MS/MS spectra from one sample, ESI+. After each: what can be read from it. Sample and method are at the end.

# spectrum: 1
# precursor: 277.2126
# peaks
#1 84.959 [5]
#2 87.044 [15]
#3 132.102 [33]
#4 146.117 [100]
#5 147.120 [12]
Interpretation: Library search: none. No confident formula. By mass alone: 132.102 C6H14NO2+, 87.044 C4H7O2+. tR 0.3 min.

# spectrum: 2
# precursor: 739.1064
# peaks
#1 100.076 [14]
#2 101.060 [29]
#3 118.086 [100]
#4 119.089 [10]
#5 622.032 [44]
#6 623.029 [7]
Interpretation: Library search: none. No confident formula. By mass alone: 118.086 C5H12NO2+, 100.076 C5H10NO+. tR 0.3 min.

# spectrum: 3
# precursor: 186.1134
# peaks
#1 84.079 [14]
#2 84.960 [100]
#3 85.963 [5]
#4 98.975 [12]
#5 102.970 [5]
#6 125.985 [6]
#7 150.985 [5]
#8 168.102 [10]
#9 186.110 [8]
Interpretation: Tentative composition C9H16NO3+. Much of the strong signal is not assigned to this ion. tR 0.4 min.

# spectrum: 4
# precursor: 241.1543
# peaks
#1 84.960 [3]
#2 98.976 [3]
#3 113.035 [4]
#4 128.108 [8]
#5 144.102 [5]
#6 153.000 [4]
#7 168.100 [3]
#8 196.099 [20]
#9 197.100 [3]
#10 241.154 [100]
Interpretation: Ion formula C12H21N2O3+; adduct and structure open. This scan alone may not settle the call. tR 0.4 min.

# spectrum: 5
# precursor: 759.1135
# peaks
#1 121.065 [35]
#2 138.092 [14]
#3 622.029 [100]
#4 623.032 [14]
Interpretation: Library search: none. No confident formula. By mass alone: 138.092 C8H12NO+, 121.065 C8H9O+. tR 0.5 min.

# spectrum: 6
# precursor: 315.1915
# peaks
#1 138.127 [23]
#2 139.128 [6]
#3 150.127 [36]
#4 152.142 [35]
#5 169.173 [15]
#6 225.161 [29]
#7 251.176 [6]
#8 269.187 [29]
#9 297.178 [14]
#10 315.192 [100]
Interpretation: Tentative composition C15H27N2O5+. This scan alone may not settle the call. tR 0.6 min.

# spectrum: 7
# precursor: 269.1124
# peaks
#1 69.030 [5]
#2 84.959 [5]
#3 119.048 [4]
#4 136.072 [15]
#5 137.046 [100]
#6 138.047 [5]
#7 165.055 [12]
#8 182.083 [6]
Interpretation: Tentative composition C12H17N2O5+. This scan alone may not settle the call. tR 0.9 min.

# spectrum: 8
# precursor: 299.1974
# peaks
#1 85.029 [5] [C4H5O2+]
#2 138.126 [23]
#3 150.128 [29] [C10H16N+ loss of C5H11NO4]
#4 152.143 [25] [C10H18N+ loss of C5H9NO4]
#5 281.186 [5] [C15H25N2O3+ loss of H2O]
#6 299.196 [100] [precursor]
Interpretation: Tentative composition C15H27N2O4+. This scan alone may not settle the call. Estimated probability 0.51. tR 1.0 min.

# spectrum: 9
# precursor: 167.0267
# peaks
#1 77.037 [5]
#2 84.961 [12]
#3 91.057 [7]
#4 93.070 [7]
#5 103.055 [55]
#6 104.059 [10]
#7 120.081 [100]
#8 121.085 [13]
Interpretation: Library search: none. No confident formula. By mass alone: 103.055 C8H7+. tR 1.1 min.

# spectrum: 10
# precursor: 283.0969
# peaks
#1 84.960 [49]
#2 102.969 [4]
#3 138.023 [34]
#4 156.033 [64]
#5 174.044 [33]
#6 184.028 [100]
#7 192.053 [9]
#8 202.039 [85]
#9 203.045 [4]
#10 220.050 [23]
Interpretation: Reads as calcium adduct ion (CaC11H19N2O4+). Estimated probability 0.78. tR 1.3 min.

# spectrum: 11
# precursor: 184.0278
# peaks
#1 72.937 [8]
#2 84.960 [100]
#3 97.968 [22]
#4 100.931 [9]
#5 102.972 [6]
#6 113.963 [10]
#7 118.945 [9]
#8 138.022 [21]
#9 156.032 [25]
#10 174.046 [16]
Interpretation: Likely inorganic or metal-containing ion. Estimated probability 0.80. tR 1.4 min.

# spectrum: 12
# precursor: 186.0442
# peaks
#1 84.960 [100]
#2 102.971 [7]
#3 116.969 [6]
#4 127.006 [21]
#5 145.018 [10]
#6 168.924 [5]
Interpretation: Reads as calcium adduct ion (CaC6H12NO3+). Estimated probability 0.84. tR 2.5 min.

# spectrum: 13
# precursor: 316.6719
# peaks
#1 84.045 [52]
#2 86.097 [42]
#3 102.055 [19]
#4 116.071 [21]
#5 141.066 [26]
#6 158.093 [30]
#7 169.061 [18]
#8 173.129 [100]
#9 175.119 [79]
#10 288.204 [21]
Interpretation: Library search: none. No confident formula. By mass alone: 116.071 C5H10NO2+, 102.055 C4H8NO2+, 86.097 C5H12N+, 84.045 C4H6NO+. tR 2.9 min.

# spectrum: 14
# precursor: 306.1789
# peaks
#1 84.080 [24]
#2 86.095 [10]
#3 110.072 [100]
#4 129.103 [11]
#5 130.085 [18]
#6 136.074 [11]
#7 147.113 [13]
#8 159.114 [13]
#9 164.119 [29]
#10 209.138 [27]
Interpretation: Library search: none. No confident formula. By mass alone: 164.119 C9H14N3+, 147.113 C6H15N2O2+, 129.103 C6H13N2O+, 110.072 C5H8N3+, 84.080 C5H10N+. tR 3.0 min.

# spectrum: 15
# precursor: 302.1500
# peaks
#1 84.081 [5] [C5H10N+]
#2 129.103 [6] [C6H13N2O+ loss of C10H7NO2]
#3 130.066 [6] [C9H8N+ loss of C7H12N2O3]
#4 148.076 [19] [C9H10NO+ loss of C7H10N2O2]
#5 180.082 [18] [C13H10N+ loss of C3H10N2O3]
#6 197.107 [12] [C13H13N2+ loss of C3H7NO3]
#7 199.121 [5]
#8 226.087 [7] [C14H12NO2+ loss of C2H8N2O]
#9 243.113 [100] [C14H15N2O2+ loss of C2H5NO]
#10 244.116 [12]
Interpretation: Tentative composition C16H20N3O3+. This scan alone may not settle the call. Estimated probability 0.72. tR 3.0 min.

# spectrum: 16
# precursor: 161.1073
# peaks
#1 91.055 [7] [C7H7+ loss of C3H6N2]
#2 103.053 [6] [C8H7+ loss of C2H6N2]
#3 115.055 [20] [C9H7+ loss of CH6N2]
#4 117.068 [23]
#5 127.054 [6]
#6 128.051 [5]
#7 143.073 [50] [C10H9N+•]
#8 144.081 [100] [C10H10N+ loss of NH3]
#9 145.083 [8]
#10 155.060 [6]
Interpretation: Likely Tryptamine, NCCc1c[nH]c2ccccc12 (C10H12N2, [M+H]+). Likely class: Indoles and derivatives. Estimated probability 0.83. tR 3.0 min.
Chance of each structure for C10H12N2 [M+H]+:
  Tryptamine, NCCc1c[nH]c2ccccc12: 0.83
  other: 0.17

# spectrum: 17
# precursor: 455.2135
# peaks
#1 116.070 [14] [C5H10NO2+]
#2 195.076 [78] [C9H11N2O3+]
#3 196.079 [8]
#4 223.071 [100] [C10H11N2O4+]
#5 224.074 [13]
#6 294.145 [10] [C14H20N3O4+ loss of C6H11NO4]
Interpretation: Tentative composition C20H31N4O8+. Another ion of the same compound would help confirm this. Estimated probability 0.62. tR 3.1 min.

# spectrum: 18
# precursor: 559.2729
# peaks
#1 159.077 [9] [C6H11N2O3+]
#2 173.093 [10] [C7H13N2O3+]
#3 187.073 [23] [C8H7N6+]
#4 215.138 [100]
#5 216.142 [14]
#6 244.093 [12] [C9H14N3O5+]
#7 256.093 [11] [C10H14N3O5+]
#8 299.134 [8] [C11H23O9+]
#9 300.130 [7]
#10 327.128 [7] [C12H23O10+]
Interpretation: Ion C23H39N6O10+, likely [M+H]+ of C23H38N6O10; structure open. Estimated probability 0.86. tR 3.1 min.

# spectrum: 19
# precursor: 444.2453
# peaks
#1 70.066 [10]
#2 72.081 [20] [C4H10N+]
#3 129.103 [100] [C6H13N2O+]
#4 132.066 [12] [C5H10NO3+]
#5 157.098 [34] [C7H13N2O2+]
#6 159.077 [15] [C6H11N2O3+]
#7 186.124 [38] [C8H16N3O2+]
#8 201.123 [17] [C9H17N2O3+]
#9 214.118 [21] [C9H16N3O3+]
#10 217.118 [33] [C9H17N2O4+]
Interpretation: Ion C19H34N5O7+, likely [M+H]+ of C19H33N5O7; structure open. Estimated probability 0.83. tR 3.1 min.

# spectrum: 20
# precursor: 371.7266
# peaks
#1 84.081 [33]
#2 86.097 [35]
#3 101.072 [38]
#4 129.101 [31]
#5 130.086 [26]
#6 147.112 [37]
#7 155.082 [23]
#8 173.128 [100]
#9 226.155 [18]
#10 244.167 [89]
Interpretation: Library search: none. No confident formula. By mass alone: 130.086 C6H12NO2+, 86.097 C5H12N+, 84.081 C5H10N+. tR 3.1 min.

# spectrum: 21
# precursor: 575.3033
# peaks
#1 84.081 [30] [C5H10N+]
#2 129.103 [100] [C6H13N2O+]
#3 159.076 [20] [C6H11N2O3+]
#4 169.134 [34] [C9H17N2O+]
#5 187.072 [37]
#6 195.076 [20] [C9H11N2O3+]
#7 203.103 [33] [C8H15N2O4+]
#8 230.152 [23]
#9 331.197 [44] [C14H27N4O5+]
#10 473.232 [36]
Interpretation: Ion C24H43N6O10+, likely [M+H]+ of C24H42N6O10; structure open. This scan alone may not settle the call. Estimated probability 0.93. tR 3.2 min.

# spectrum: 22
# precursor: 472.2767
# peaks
#1 86.097 [10] [C5H12N+]
#2 116.070 [7] [C5H10NO2+]
#3 157.135 [16]
#4 185.128 [19] [C9H17N2O2+]
#5 187.074 [8]
#6 187.108 [100] [C8H15N2O3+]
#7 188.110 [10]
#8 195.076 [20] [C9H11N2O3+]
#9 223.071 [37] [C10H11N2O4+]
#10 288.156 [13] [C12H22N3O5+ loss of C9H16N2O2]
Interpretation: Ion C21H38N5O7+, likely [M+H]+ of C21H37N5O7; structure open. This scan alone may not settle the call. Estimated probability 0.88. tR 3.2 min.

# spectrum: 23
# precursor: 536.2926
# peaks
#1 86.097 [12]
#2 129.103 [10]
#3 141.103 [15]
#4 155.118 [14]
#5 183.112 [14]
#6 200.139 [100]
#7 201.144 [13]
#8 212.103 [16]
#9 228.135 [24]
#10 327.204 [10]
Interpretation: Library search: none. No confident formula. By mass alone: 155.118 C8H15N2O+. tR 3.2 min.

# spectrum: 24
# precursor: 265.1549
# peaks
#1 100.076 [26] [C5H10NO+ (*C(=O)CCCCN)]
#2 103.054 [29] [C8H7+ loss of C6H14N2O3]
#3 107.049 [16] [C7H7O+ loss of C7H14N2O2]
#4 120.081 [100] [C8H10N+ phenylalanine immonium]
#5 131.048 [20] [C9H7O+ loss of C5H14N2O2]
#6 146.060 [11] [C9H8NO+ loss of C5H13NO2]
#7 166.087 [13] [C9H12NO2+ (*NC(Cc1ccccc1)C(=O)O)]
#8 202.123 [56] [C13H16NO+ loss of CH5NO2]
#9 203.126 [8]
#10 248.127 [39] [C14H18NO3+ loss of NH3]
Interpretation: Likely 2-(5-aminopentanoylamino)-3-phenylpropanoic acid, NCCCCC(=O)NC(Cc1ccccc1)C(=O)O (C14H20N2O3, [M+H]+). Estimated probability 0.73. tR 3.2 min.
Chance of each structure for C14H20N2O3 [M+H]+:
  2-(5-aminopentanoylamino)-3-phenylpropanoic acid, NCCCCC(=O)NC(Cc1ccccc1)C(=O)O: 0.73
  other: 0.27

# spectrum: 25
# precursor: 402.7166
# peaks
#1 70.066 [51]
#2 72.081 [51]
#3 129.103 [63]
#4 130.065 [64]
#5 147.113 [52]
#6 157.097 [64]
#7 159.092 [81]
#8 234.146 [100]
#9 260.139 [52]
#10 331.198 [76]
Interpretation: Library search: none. No confident formula. By mass alone: 159.092 C10H11N2+, 157.097 C7H13N2O2+, 147.113 C6H15N2O2+, 130.065 C9H8N+, 70.066 C4H8N+. tR 3.3 min.

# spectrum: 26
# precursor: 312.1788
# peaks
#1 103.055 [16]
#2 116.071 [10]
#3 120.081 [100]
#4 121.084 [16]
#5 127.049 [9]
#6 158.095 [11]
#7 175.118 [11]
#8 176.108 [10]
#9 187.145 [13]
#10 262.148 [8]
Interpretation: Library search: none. No confident formula. By mass alone: 120.081 C8H10N+, 116.071 C5H10NO2+. tR 3.3 min.

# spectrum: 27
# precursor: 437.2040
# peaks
#1 70.066 [14] [C4H8N+]
#2 110.072 [22] [C5H8N3+]
#3 120.080 [12] [C8H10N+]
#4 129.102 [13] [C6H13N2O+]
#5 136.076 [14] [C8H10NO+]
#6 156.077 [19] [C6H10N3O2+]
#7 195.077 [92] [C9H11N2O3+]
#8 223.071 [100] [C10H11N2O4+]
#9 224.074 [14]
#10 314.196 [15]
Interpretation: Tentative composition C20H29N4O7+. This scan alone may not settle the call. Estimated probability 0.53. tR 3.3 min.

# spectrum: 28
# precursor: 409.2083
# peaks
#1 86.098 [53]
#2 136.076 [44] [C8H10NO+]
#3 138.091 [21] [C8H12NO+]
#4 141.102 [46] [C7H13N2O+]
#5 155.118 [79] [C8H15N2O+]
#6 165.054 [19] [C7H7N3O2+•]
#7 182.083 [23] [C12H10N2+•]
#8 183.112 [27]
#9 200.140 [100] [C9H18N3O2+]
#10 201.143 [27]
Interpretation: [M+H]+ of C19H28N4O6; a weak lead is Asn-Leu-Tyr, CC(C)CC(NC(=O)C(N)CC(N)=O)C(=O)NC(Cc1ccc(O)cc1)C(=O)O or something close to it. Estimated probability 0.52. tR 3.3 min.
Chance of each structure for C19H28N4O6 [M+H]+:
  Asn-Leu-Tyr, CC(C)CC(NC(=O)C(N)CC(N)=O)C(=O)NC(Cc1ccc(O)cc1)C(=O)O: 0.42
  Asn-Ile-Tyr, CCC(C)C(NC(=O)C(N)CC(N)=O)C(=O)NC(Cc1ccc(O)cc1)C(=O)O: 0.10
  other: 0.48

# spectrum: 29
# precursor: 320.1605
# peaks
#1 70.066 [30] [C4H8N+]
#2 86.097 [16] [C5H12N+]
#3 110.071 [13] [C5H8N3+]
#4 120.081 [63] [C8H10N+]
#5 129.102 [6] [C6H13N2O+ loss of C10H9NO3]
#6 159.113 [19] [C7H15N2O2+ loss of C9H7NO2]
#7 171.100 [100]
#8 172.106 [10]
#9 173.130 [10] [C8H17N2O2+ loss of C8H5NO2]
#10 217.132 [13]
Interpretation: [M+H]+ of C16H21N3O4; a weak lead is Pro-Phe-Gly, O=C(O)CNC(=O)C(Cc1ccccc1)NC(=O)C1CCCN1 or something close to it. Likely class: Polypeptides. This scan alone may not settle the call. Estimated probability 0.70. tR 3.3 min.
Chance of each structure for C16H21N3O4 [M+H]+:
  Pro-Phe-Gly, O=C(O)CNC(=O)C(Cc1ccccc1)NC(=O)C1CCCN1: 0.70
  other: 0.30

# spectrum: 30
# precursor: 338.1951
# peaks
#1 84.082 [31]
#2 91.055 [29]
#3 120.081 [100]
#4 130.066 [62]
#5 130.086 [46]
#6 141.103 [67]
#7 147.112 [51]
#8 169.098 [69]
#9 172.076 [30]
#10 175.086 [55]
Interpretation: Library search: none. No confident formula. By mass alone: 141.103 C7H13N2O+, 130.086 C6H12NO2+, 130.066 C9H8N+, 120.081 C8H10N+, 91.055 C7H7+. tR 3.4 min.

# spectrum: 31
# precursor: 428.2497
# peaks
#1 72.081 [13] [C4H10N+]
#2 116.070 [24] [C5H10NO2+]
#3 129.102 [100] [C6H13N2O+]
#4 157.097 [85] [C7H13N2O2+]
#5 183.149 [9] [C10H19N2O+]
#6 214.119 [84] [C9H16N3O3+]
#7 215.136 [11]
#8 244.164 [16]
#9 267.182 [14] [C13H23N4O2+ loss of C6H11NO4]
#10 285.193 [9] [C13H25N4O3+ loss of C6H9NO3]
Interpretation: [M+H]+ of C19H33N5O6; a weak lead is CC(C)C(NC(=O)CN)C(=O)NCC(=O)NC(C(=O)N1CCCC1C(=O)O)C(C)C or something close to it. Estimated probability 0.59. tR 3.4 min.
Chance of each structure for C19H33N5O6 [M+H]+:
  CC(C)C(NC(=O)CN)C(=O)NCC(=O)NC(C(=O)N1CCCC1C(=O)O)C(C)C: 0.59
  other: 0.41

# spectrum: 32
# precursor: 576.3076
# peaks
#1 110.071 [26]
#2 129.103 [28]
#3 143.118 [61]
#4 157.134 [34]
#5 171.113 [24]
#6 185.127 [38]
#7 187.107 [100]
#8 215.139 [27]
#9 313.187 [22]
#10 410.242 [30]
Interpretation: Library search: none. No confident formula. By mass alone: 171.113 C8H15N2O2+, 157.134 C8H17N2O+, 143.118 C7H15N2O+, 110.071 C5H8N3+. tR 3.4 min.

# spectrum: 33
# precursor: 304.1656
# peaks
#1 130.064 [22] [C9H8N+ loss of C7H14N2O3]
#2 132.081 [54] [C9H10N+ loss of C7H12N2O3]
#3 142.066 [9] [C10H8N+ loss of C6H14N2O3]
#4 144.081 [42] [C10H10N+ loss of C6H12N2O3]
#5 146.059 [7]
#6 159.092 [100] [C10H11N2+ loss of C6H11NO3]
#7 160.095 [13]
#8 170.060 [23] [C11H8NO+ loss of C5H14N2O2]
#9 188.069 [26]
#10 287.138 [7]
Interpretation: Likely tryptophylvaline, CC(C)C(NC(=O)C(N)Cc1c[nH]c2ccccc12)C(=O)O or a close isomer (C16H21N3O3, [M+H]+). Likely class: Carboxylic acids and derivatives. Estimated probability 0.72. tR 3.4 min.
Chance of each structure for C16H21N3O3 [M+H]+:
  tryptophylvaline, CC(C)C(NC(=O)C(N)Cc1c[nH]c2ccccc12)C(=O)O: 0.72
  other: 0.28

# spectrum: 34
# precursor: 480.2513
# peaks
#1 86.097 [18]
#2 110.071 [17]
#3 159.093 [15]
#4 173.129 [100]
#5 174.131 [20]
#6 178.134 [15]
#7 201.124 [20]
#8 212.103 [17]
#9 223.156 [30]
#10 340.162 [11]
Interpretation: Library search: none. No confident formula. By mass alone: 173.129 C8H17N2O2+, 110.071 C5H8N3+, 86.097 C5H12N+. tR 3.4 min.

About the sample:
Organism or sample type: Acinonyx jubatus
MS platform: maXis
Treatment: diet change to new meat diet
Material: feces
Health: healthy
Time: Pre-transition
Method: C18 positive ESI maXis
Study: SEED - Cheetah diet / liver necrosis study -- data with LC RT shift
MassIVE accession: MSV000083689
